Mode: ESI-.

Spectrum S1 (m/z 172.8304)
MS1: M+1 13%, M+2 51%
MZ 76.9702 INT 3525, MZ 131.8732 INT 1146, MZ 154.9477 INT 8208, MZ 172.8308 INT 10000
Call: Reads as inorganic or metal-containing ion. A better scan would help confirm this. Confidence 0.78. RT 4.5 min. CE 77.

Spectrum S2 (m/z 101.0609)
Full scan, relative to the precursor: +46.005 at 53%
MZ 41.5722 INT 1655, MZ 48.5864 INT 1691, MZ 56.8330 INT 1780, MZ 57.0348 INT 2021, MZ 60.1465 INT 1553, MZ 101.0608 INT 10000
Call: Ion formula C5H9O2-; adduct and structure open. A better scan would help confirm this. RT 4.6 min. CE 77.

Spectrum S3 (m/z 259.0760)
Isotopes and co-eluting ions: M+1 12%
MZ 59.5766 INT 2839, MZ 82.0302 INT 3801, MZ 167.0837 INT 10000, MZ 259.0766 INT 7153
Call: Tentatively PyroGlu-Met, CSCCC(NC(=O)C1CCC(=O)N1)C(=O)O or a related isomer (C10H16N2O4S, [M-H]-). Likely class: Carboxylic acids and derivatives. A better scan would help confirm this. Confidence 0.66. RT 4.6 min. CE 77.
Peaks:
  82.0302 = C4H4NO-
  167.0837 = C8H11N2O2- (C2H4O2S lost)
  259.0766 = C10H15N2O4S- (precursor)
Chance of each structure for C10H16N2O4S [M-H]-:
  0.66 PyroGlu-Met, CSCCC(NC(=O)C1CCC(=O)N1)C(=O)O
  0.34 other

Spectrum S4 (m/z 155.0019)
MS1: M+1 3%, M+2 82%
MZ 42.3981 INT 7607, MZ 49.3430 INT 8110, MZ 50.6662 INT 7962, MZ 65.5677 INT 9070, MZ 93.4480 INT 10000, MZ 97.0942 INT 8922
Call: Ion formula probably C3H7O5S-. A better scan would help confirm this. Some main peaks are unassigned, so the spectrum may be mixed. RT 4.5 min. CE 77.

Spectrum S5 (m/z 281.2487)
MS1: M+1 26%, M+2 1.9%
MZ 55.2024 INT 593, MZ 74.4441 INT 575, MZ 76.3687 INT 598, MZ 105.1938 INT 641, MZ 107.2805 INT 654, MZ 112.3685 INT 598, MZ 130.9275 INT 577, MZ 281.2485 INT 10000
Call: Ion formula probably C18H33O2-. A better scan would help confirm this. RT 4.5 min. CE 77.

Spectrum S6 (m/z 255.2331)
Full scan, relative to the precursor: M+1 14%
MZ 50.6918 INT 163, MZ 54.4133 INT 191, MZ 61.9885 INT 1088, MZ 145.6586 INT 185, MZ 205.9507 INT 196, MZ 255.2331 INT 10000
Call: Ion formula C16H31O2-; adduct and structure open. A better scan would help confirm this. RT 4.5 min. CE 77.

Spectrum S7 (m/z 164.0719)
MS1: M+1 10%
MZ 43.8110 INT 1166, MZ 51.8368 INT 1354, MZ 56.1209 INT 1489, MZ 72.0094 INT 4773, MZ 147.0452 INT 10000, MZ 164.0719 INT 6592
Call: C9H11NO2, seen as [M-H]-; assigned to Phenylalanine, NC(Cc1ccccc1)C(=O)O. Confidence 0.97. RT 4.6 min. CE 77.
Peaks:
  72.0094 = C2H2NO2- (C7H8 lost)
  147.0452 = C9H7O2- (NH3 lost)
  164.0719 = C9H10NO2- (precursor)
Chance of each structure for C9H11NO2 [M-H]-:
  0.97 Phenylalanine, NC(Cc1ccccc1)C(=O)O
  0.03 other

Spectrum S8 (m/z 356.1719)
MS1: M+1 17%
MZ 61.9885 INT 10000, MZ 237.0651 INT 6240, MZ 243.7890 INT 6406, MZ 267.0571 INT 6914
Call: Ion formula probably C17H26NO7-. Confidence 0.62. RT 4.6 min. CE 77.
Peaks:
  237.0651 = C11H11NO5-•

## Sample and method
Organism: Escherichia coli
Instrument: Thermo Orbitrap Exploris 240
Sample metadata: dose: 4x MIC; time: 0 h; material: bacterial cell pellet; strain: clinical isolate
Study: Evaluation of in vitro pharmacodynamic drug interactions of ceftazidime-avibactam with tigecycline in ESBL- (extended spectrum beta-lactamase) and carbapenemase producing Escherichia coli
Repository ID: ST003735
